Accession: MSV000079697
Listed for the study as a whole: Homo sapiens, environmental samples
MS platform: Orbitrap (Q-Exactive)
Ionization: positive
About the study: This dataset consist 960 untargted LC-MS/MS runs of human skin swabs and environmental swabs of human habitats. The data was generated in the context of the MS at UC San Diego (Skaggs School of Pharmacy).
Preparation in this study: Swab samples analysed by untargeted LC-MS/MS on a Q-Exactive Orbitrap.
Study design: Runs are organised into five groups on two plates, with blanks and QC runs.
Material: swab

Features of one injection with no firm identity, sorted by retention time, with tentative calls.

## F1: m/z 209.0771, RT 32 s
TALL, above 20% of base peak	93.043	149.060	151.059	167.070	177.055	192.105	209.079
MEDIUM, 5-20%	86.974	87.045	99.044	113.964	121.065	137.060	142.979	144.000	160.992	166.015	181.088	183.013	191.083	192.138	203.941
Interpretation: Tentative composition C9H14NaO4+. Another ion of the same compound would help confirm this. Much of the strong signal is not assigned to this ion.

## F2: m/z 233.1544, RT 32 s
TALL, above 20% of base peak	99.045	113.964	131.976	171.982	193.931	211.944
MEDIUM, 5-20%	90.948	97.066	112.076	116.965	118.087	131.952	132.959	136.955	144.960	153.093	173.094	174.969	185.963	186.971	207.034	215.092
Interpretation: Formula: undetermined. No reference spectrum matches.

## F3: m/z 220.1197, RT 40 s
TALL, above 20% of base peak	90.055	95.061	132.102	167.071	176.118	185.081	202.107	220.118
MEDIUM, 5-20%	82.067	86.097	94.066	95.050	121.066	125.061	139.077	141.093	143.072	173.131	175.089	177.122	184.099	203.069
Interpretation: Tentative composition C10H14N5O+. A better scan would help confirm this.
